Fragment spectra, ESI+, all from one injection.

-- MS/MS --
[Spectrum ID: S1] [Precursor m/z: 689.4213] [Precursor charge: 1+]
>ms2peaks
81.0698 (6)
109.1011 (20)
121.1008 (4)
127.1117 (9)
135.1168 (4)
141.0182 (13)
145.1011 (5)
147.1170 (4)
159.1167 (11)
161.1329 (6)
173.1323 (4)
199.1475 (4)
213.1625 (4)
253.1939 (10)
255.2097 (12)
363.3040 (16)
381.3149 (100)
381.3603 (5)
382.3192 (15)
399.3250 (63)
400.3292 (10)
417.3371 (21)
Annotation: Fragments with one fitting formula: 161.1329 C12H17+, 159.1167 C12H15+, 145.1011 C11H13+, 127.1117 C8H15O+, 109.1011 C8H13+, 81.0698 C6H9+. Formula candidates: C37H62NaO10+, score 0.12. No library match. Eluted at 4.7 min.

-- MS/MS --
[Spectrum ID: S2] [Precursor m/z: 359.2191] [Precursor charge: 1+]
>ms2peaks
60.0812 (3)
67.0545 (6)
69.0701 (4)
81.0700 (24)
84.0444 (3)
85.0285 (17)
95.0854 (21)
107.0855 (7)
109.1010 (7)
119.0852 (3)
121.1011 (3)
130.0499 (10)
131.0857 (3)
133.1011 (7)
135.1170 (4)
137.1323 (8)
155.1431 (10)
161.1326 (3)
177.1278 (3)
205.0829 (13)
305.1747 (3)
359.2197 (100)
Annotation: Likely formula C20H32O4 ([M+Na]+, ion C20H32NaO4+). Another ion of the same compound would help confirm this. (p = 0.71). Eluted at 4.7 min.
Peak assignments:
m/z 359.2197 precursor
m/z 205.0829 C10H14NaO3+
m/z 177.1278 C12H17O+
m/z 161.1326 C12H17+
m/z 155.1431 C10H19O+
m/z 137.1323 C10H17+
m/z 135.1170 C10H15+
m/z 133.1011 C10H13+
m/z 131.0857 C10H11+
m/z 121.1011 C9H13+
m/z 119.0852 C9H11+
m/z 109.1010 C8H13+
m/z 107.0855 C8H11+
m/z 95.0854 C7H11+
m/z 85.0285 C4H5O2+
m/z 81.0700 C6H9+
m/z 69.0701 C5H9+
m/z 67.0545 C5H7+

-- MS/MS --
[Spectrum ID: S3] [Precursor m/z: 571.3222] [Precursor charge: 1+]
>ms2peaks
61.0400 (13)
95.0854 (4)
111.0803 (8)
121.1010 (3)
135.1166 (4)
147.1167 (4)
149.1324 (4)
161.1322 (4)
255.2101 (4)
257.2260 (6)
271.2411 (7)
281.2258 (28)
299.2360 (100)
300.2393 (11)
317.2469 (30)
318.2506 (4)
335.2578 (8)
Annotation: Fragments with one fitting formula: 111.0803 C7H11O+. Formula candidates: C28H47N2O10+, score 0.30. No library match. Eluted at 4.7 min.

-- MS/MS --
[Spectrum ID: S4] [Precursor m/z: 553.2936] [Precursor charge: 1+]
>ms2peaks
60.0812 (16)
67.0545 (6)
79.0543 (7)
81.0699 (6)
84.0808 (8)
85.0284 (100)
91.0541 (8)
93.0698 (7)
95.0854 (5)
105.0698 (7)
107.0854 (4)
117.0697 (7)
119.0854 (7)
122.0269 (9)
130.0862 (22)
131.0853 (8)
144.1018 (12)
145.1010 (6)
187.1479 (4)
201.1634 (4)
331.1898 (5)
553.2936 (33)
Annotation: Fragments with one fitting formula: 145.1010 C11H13+, 144.1018 C7H14NO2+, 131.0853 C10H11+, 130.0862 C6H12NO2+, 119.0854 C9H11+, 117.0697 C9H9+, 105.0698 C8H9+, 93.0698 C7H9+, 91.0541 C7H7+, 85.0284 C4H5O2+, 84.0808 C5H10N+, 81.0699 C6H9+, 79.0543 C6H7+, 67.0545 C5H7+, 60.0812 C3H10N+. Commonly read as 85.0284 (the acylcarnitine marker), though other structures fit. Formula candidates: C28H45N2O7S+, score 0.43. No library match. Eluted at 4.7 min.

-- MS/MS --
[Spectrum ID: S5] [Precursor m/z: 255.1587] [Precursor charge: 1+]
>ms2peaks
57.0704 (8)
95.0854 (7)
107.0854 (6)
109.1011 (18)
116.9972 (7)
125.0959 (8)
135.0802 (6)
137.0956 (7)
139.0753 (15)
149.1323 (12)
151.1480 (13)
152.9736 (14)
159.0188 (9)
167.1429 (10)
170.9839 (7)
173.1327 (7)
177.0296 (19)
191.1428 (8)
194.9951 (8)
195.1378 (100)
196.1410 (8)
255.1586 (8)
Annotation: Likely formula C14H22O4 ([M+H]+, ion C14H23O4+). (p = 0.86). Eluted at 4.7 min.
Peak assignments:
m/z 255.1586 precursor
m/z 195.1378 C12H19O2+ (loss of C2H4O2)
m/z 191.1428 C13H19O+ (loss of CH2O2 + H2O)
m/z 173.1327 C13H17+ (loss of CH6O4)
m/z 167.1429 C11H19O+ (loss of C3H4O3)
m/z 151.1480 C11H19+
m/z 149.1323 C11H17+
m/z 139.0753 C8H11O2+
m/z 137.0956 C9H13O+
m/z 135.0802 C9H11O+
m/z 125.0959 C8H13O+
m/z 109.1011 C8H13+
m/z 107.0854 C8H11+
m/z 95.0854 C7H11+
m/z 57.0704 C4H9+

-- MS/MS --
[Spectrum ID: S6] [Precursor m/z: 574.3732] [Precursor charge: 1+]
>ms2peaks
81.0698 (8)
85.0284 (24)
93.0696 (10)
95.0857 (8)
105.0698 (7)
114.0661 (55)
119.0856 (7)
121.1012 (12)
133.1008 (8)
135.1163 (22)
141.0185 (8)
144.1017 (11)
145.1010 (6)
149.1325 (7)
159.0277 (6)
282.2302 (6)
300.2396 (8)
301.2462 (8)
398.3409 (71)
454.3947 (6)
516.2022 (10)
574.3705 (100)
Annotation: Best ion formula, uncertain: C33H52NO7+. A better scan would help confirm this. (p = 0.80). Eluted at 4.7 min.
Peak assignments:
m/z 574.3705 precursor
m/z 398.3409 C27H44NO+
m/z 149.1325 C11H17+
m/z 145.1010 C11H13+
m/z 144.1017 C7H14NO2+
m/z 141.0185 C6H5O4+
m/z 135.1163 C10H15+
m/z 133.1008 C10H13+
m/z 121.1012 C9H13+
m/z 119.0856 C9H11+
m/z 105.0698 C8H9+
m/z 95.0857 C7H11+
m/z 93.0696 C7H9+
m/z 85.0284 C4H5O2+
m/z 81.0698 C6H9+

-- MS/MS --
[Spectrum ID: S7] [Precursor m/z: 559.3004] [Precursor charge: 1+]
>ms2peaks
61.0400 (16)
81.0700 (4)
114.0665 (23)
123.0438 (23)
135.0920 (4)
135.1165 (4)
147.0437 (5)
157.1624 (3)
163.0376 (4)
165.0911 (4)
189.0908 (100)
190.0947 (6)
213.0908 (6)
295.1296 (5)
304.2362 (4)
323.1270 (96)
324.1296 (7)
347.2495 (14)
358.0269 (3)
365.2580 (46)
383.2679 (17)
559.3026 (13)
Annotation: Losses from the precursor: C6H8O6 to 383.2679. Fragments with one fitting formula: 123.0438 C7H7O2+. No confident formula. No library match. Eluted at 4.7 min.

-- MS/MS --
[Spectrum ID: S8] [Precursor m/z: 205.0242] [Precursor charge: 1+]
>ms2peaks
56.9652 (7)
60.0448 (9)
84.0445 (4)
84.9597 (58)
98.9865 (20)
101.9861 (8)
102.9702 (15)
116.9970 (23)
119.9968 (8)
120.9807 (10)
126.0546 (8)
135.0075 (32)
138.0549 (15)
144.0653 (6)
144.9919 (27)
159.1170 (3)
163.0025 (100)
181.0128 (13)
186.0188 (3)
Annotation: Probably not a sample metabolite as such: calcium adduct ion, CaC3H9N4O4+. (p = 0.82). Eluted at 4.7 min.

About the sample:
Sample origin: Homo sapiens
Instrument: Q Exactive
Clinical group: type 1 diabetes, overweight
Method: C18 RP-UHPLC, positive mode, Q Exactive
Material: urine
Dataset: IIN - Seed Urine Data
